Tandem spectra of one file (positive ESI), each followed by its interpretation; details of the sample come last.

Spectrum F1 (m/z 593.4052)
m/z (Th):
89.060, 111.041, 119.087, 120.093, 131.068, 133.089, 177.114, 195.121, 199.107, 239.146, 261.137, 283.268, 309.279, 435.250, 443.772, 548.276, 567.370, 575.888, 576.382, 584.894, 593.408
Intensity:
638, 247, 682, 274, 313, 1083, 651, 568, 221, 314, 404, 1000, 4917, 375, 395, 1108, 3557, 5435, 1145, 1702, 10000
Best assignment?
Losses from the precursor: NH3 to 576.382. Low-mass fragments fit 119.087 C9H11+, 89.060 C4H9O2+. Elutes at 1.5 min.

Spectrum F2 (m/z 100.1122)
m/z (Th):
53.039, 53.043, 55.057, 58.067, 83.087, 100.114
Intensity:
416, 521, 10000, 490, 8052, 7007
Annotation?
Composition C6H14N+; not identified further. Elutes at 1.5 min.

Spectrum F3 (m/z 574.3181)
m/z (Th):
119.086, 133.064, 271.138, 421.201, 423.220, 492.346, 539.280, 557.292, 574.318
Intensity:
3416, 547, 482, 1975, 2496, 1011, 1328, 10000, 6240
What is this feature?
Low-mass fragments fit 119.086 C9H11+. Elutes at 1.6 min.

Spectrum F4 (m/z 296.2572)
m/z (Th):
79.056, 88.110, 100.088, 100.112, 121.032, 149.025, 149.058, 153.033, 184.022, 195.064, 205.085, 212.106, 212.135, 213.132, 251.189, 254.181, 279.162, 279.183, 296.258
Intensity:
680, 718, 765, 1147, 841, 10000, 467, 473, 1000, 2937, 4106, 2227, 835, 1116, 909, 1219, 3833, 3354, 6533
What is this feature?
Ion formula probably C18H34NO2+. Elutes at 1.5 min.

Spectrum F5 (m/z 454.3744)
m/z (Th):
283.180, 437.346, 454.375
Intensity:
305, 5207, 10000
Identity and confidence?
C23H52NO7+; most likely C23H48O7 as [M+NH4]+. No structure assigned. Class: Organooxygen compounds. This scan alone may not settle the call. Estimated probability 0.88. Elutes at 1.4 min.
Fragment ions: m/z 454.375 precursor | m/z 437.346 C23H49O7+ loss of NH3
Candidates for C23H48O7 [M+NH4]+, with the chance of each: CCCCCCCCCCCOCCOCCOCCOCCOCCOCCO 0.32 | CCCCCCCCCC(C)OCCOCCOCCOCCOCCOCCO (in silico) 0.03 | none of these 0.65

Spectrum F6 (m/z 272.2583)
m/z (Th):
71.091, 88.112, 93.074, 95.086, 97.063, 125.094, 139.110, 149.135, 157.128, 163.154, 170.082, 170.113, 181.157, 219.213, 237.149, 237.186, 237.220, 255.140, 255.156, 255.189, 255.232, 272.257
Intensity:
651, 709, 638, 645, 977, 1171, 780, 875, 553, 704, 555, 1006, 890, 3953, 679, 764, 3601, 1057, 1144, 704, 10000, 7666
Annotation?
Composition C16H34NO2+; not identified further. This scan alone may not settle the call. Elutes at 1.6 min.

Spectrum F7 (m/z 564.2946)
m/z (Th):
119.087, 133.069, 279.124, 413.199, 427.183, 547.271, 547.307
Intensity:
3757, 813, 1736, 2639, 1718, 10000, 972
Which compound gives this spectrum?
Ion formula probably C33H42NO7+. Estimated probability 0.57. Elutes at 1.4 min.
Fragment ions: m/z 547.271 C33H39O7+ loss of NH3 | m/z 279.124 C15H19O5+

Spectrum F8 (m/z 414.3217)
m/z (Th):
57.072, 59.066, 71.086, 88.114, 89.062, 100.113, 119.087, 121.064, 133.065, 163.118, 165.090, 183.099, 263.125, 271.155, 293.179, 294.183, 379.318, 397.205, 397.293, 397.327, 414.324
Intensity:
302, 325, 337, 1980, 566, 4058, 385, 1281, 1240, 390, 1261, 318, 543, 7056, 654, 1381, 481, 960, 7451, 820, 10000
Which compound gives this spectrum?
Composition C23H44NO5+; not identified further. This scan alone may not settle the call. Estimated probability 0.93. Elutes at 1.5 min.
Fragment ions: m/z 414.324 precursor | m/z 397.293 C23H41O5+ loss of NH3 | m/z 271.155 C14H23O5+ loss of C9H21N | m/z 165.090 C10H13O2+ | m/z 133.065 C9H9O+ | m/z 121.064 C8H9O+ | m/z 71.086 C5H11+

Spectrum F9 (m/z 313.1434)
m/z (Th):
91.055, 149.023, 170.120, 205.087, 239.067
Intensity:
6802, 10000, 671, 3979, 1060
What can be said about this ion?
[M+H]+ of C19H20O4; probably Benzyl butyl phthalate, CCCCOC(=O)c1ccccc1C(=O)OCc1ccccc1 or a near isomer. Class: Benzene and substituted derivatives. Estimated probability 0.81. Elutes at 1.4 min.
Fragment ions: m/z 205.087 C12H13O3+ loss of C7H8O | m/z 149.023 C8H5O3+ loss of C11H16O | m/z 91.055 C7H7+
Candidates for C19H20O4 [M+H]+, with the chance of each: Benzyl butyl phthalate, CCCCOC(=O)c1ccccc1C(=O)OCc1ccccc1 0.45 | none of these 0.55

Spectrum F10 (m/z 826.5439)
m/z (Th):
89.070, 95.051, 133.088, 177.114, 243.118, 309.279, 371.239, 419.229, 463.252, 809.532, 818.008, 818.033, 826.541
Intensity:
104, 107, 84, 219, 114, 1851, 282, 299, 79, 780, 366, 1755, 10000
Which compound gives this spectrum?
Low-mass fragments fit 95.051 C6H7O+, 89.070 C3H9N2O+. Elutes at 1.6 min.

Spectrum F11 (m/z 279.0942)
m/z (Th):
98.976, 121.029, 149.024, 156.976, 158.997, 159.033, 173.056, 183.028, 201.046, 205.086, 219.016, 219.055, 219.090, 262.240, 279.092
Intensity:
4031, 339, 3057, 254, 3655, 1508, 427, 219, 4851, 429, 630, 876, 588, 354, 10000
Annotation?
Triphenylphosphine oxide, O=P(c1ccccc1)(c1ccccc1)c1ccccc1 or a close isomer (C18H15OP, [M+H]+). Elutes at 1.5 min.

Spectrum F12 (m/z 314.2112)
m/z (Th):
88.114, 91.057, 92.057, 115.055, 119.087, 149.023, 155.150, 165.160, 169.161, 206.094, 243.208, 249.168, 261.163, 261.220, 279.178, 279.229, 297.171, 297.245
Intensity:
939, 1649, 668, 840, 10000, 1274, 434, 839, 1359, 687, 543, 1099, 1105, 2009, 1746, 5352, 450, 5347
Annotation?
Low-mass fragments fit 119.087 C9H11+, 115.055 C9H7+. Elutes at 1.3 min.

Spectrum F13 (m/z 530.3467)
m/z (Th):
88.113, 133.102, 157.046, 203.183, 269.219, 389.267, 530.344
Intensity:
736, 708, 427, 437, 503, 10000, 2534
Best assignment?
Low-mass fragments fit 133.102 C10H13+, 88.113 C5H14N+. Elutes at 1.3 min.

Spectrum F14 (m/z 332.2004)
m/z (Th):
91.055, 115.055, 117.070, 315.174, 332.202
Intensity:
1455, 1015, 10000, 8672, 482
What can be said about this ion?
Ion formula probably C23H26NO+. Estimated probability 0.88. Elutes at 1.5 min.
Fragment ions: m/z 332.202 precursor | m/z 315.174 C23H23O+ loss of NH3 | m/z 117.070 C9H9+ | m/z 115.055 C9H7+ | m/z 91.055 C7H7+

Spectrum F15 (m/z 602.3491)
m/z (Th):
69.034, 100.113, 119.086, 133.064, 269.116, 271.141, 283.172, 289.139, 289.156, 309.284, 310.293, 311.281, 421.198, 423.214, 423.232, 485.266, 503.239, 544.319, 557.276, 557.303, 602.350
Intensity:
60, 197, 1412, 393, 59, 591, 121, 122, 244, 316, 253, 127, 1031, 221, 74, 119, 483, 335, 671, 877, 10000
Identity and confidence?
Low-mass fragments fit 119.086 C9H11+, 100.113 C6H14N+. Elutes at 1.6 min.

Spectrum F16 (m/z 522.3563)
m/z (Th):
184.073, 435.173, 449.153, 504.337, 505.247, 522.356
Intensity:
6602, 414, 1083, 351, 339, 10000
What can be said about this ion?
Composition C26H53NO7P+; not identified further. This scan alone may not settle the call. Estimated probability 0.97. Elutes at 1.5 min.
Fragment ions: m/z 522.356 precursor | m/z 184.073 C5H15NO4P+

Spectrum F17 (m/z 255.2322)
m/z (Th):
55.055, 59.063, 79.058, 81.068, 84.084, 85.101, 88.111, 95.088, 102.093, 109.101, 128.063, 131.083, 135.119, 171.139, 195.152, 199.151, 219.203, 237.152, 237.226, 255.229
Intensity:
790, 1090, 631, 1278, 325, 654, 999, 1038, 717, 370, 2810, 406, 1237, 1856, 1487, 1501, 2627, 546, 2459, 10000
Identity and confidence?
Low-mass fragments fit 85.101 C6H13+, 55.055 C4H7+. Elutes at 1.6 min.

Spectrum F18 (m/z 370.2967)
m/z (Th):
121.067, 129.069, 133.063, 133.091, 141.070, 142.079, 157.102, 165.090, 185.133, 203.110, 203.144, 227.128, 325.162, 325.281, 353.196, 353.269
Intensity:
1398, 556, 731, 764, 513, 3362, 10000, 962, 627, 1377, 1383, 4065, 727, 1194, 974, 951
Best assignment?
Ion formula probably C21H40NO4+. Estimated probability 0.59. Elutes at 1.6 min.
Fragment ions: m/z 353.269 C21H37O4+ loss of NH3 | m/z 227.128 C12H19O4+ loss of C9H21N | m/z 203.144 C14H19O+ loss of C7H21NO3 | m/z 185.133 C14H17+ loss of C7H23NO4 | m/z 165.090 C10H13O2+ | m/z 157.102 C12H13+ | m/z 141.070 C11H9+ | m/z 129.069 C10H9+
Candidates for C21H36O4 [M+NH4]+, with the chance of each: 2-[2-[2-(4-nonylphenoxy)ethoxy]ethoxy]ethanol, CCCCCCCCCc1ccc(OCCOCCOCCO)cc1 0.21 | CCCCCCC(C)(C)c1ccc(OCCOCCOCCO)cc1 0.04 | none of these 0.75

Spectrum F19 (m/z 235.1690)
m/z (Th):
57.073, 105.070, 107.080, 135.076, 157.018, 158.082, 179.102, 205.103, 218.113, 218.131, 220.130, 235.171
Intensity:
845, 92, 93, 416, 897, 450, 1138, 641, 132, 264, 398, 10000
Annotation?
Composition C15H23O2+; not identified further. This scan alone may not settle the call. Elutes at 1.5 min.

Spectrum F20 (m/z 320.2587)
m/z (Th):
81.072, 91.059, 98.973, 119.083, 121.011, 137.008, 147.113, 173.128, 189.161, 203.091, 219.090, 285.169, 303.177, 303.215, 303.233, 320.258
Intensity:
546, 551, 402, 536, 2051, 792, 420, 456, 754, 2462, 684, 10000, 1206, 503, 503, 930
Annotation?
Ion formula probably C20H34NO2+. Much of the strong signal is not assigned to this ion. Elutes at 1.7 min.

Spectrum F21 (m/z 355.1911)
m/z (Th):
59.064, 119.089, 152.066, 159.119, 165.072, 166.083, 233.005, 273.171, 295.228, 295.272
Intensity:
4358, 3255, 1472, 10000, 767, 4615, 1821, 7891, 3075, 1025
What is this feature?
Ion formula probably C22H27O4+. This ion alone may not settle the call. Elutes at 1.4 min.

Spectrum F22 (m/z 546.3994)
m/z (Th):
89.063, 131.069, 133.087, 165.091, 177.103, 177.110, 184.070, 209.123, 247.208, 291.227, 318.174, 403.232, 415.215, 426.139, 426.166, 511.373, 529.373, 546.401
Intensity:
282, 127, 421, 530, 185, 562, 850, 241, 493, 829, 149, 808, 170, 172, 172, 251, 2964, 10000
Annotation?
C29H56NO8+; most likely C29H52O8 as [M+NH4]+. No structure assigned. This scan alone may not settle the call. Estimated probability 0.88. Elutes at 1.4 min.
Fragment ions: m/z 546.401 precursor | m/z 529.373 C29H53O8+ loss of NH3 | m/z 403.232 C20H35O8+ loss of C9H21N | m/z 247.208 C17H27O+ | m/z 165.091 C10H13O2+
Candidates for C29H52O8 [M+NH4]+, with the chance of each: CCCCCCCCCc1ccc(OCCOCCOCCOCCOCCOCCOCCO)cc1 0.39 | CCCCCCC(C)(C)c1ccc(OCCOCCOCCOCCOCCOCCOCCO)cc1 0.08 | CCCCCCCCCc1ccccc1OCCOCCOCCOCCOCCOCCOCCO 0.07 | none of these 0.46

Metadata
Source: Homo sapiens
Method: positive ion mode
Dose: 1 uM
Material: white adipose tissue
Time: 7 days
Data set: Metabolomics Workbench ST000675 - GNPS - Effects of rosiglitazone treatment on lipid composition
